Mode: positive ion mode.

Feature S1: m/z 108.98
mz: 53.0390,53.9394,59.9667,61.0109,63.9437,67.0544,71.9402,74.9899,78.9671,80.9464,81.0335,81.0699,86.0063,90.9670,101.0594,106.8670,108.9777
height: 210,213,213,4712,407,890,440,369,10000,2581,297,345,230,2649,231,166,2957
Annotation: Likely inorganic or metal-containing ion. It comes off at 853 s.

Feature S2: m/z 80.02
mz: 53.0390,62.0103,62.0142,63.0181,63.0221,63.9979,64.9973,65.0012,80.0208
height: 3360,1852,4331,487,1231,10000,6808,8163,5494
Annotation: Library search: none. Formula: undetermined. It comes off at 858 s.

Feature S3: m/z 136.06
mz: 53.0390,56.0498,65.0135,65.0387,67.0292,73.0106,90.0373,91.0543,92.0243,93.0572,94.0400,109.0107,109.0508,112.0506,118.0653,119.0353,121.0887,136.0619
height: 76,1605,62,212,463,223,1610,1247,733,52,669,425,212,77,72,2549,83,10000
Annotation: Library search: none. Formula: undetermined. By mass alone: 119.0353 C5H3N4+, 92.0243 C4H2N3+, 56.0498 C3H6N+. It comes off at 861 s.

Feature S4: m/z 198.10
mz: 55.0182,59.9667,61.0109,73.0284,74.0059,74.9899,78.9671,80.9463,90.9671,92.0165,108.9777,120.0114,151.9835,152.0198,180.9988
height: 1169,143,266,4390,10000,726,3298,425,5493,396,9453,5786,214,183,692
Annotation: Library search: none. Formula: undetermined. It comes off at 859 s.

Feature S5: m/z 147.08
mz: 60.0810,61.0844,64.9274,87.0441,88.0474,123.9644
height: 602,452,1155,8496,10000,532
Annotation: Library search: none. Formula: undetermined. It comes off at 859 s.

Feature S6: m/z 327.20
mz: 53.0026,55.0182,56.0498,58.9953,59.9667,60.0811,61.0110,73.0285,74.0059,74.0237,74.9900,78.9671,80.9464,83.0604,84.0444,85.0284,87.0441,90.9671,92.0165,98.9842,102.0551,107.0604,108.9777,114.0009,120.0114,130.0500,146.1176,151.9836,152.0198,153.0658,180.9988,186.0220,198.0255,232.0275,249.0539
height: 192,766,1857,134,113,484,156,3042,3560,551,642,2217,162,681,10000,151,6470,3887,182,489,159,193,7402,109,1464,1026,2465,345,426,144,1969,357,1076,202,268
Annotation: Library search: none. Formula: undetermined. By mass alone: 87.0441 C4H7O2+, 84.0444 C4H6NO+, 73.0285 C3H5O2+. It comes off at 855 s.

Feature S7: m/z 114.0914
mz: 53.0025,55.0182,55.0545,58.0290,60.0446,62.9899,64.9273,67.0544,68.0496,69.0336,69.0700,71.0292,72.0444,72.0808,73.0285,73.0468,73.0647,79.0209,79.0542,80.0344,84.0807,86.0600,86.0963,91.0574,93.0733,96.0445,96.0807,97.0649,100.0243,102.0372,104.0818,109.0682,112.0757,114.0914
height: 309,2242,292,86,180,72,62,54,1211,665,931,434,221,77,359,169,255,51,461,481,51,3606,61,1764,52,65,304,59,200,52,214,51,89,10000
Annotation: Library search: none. Formula: undetermined. By mass alone: 86.0600 C4H8NO+, 68.0496 C4H6N+, 55.0182 C3H3O+. It comes off at 853 s.

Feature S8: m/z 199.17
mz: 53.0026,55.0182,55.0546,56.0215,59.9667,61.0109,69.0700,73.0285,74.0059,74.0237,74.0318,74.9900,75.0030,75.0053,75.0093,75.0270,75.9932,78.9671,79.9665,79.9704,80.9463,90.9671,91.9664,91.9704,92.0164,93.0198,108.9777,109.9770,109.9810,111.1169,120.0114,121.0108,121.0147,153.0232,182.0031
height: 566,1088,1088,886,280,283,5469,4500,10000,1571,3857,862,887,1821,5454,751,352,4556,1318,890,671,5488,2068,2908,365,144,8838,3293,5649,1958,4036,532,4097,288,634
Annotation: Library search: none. Formula: undetermined. By mass alone: 111.1169 C8H15+, 73.0285 C3H5O2+, 69.0700 C5H9+. It comes off at 858 s.

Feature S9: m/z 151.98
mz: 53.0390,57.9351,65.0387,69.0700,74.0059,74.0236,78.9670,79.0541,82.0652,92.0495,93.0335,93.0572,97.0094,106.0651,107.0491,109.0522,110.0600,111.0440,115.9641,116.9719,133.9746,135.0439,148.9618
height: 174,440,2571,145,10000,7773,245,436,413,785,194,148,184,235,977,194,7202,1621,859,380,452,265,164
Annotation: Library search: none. Formula: undetermined. It comes off at 857 s.

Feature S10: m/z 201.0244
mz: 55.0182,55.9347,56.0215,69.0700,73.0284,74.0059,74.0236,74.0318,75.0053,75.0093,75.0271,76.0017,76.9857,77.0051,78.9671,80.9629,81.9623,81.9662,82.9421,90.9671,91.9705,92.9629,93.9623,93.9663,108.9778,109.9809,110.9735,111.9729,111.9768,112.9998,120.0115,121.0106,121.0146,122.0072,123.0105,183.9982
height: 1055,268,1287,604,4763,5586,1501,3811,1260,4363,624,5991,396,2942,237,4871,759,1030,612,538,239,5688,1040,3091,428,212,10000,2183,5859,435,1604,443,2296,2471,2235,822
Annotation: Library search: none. Formula: undetermined. By mass alone: 74.0236 C2H4NO2+. It comes off at 857 s.

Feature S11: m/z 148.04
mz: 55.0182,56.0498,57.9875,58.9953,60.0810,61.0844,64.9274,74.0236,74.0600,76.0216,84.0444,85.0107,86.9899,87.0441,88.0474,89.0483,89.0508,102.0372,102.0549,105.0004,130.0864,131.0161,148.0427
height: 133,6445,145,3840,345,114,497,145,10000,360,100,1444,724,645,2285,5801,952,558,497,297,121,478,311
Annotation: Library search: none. Formula: undetermined. By mass alone: 74.0600 C3H8NO+. It comes off at 858 s.

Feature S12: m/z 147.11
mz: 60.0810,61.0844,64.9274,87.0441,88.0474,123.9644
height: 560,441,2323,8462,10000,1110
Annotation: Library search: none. Formula: undetermined. It comes off at 855 s.

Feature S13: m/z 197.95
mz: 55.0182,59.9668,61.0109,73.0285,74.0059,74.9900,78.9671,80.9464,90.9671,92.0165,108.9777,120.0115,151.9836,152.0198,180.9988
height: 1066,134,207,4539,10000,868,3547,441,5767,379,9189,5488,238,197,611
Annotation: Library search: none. Formula: undetermined. It comes off at 857 s.

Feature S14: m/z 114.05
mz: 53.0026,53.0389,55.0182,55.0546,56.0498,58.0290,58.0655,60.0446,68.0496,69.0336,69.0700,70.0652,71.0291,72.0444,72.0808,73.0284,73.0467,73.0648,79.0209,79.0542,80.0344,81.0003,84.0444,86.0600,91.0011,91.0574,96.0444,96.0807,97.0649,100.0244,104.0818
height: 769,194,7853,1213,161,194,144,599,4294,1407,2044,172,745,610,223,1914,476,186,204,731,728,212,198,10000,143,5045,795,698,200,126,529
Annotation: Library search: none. Formula: undetermined. By mass alone: 69.0700 C5H9+, 55.0546 C4H7+. It comes off at 855 s.

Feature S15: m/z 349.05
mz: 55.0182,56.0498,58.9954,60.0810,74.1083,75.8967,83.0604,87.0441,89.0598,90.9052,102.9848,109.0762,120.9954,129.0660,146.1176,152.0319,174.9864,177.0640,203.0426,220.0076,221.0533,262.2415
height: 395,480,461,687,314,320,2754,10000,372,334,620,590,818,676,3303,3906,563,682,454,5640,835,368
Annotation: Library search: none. Formula: undetermined. By mass alone: 146.1176 C7H16NO2+, 87.0441 C4H7O2+, 83.0604 C4H7N2+. It comes off at 859 s.

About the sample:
Acquired on: Q Exactive
Method: MS/MS fragmentation, positive mode
Run type: standard
Material: metabolite standard mixture 3 (sugars, organic acids, phosphates, nucleotides)
Title: Glasgow Polyomics Metabolite Standards (mainly amino acid, sugar, nucleotide, and TCA cycle metabolism) measured with pHILIC and HILIC gradients
Accession: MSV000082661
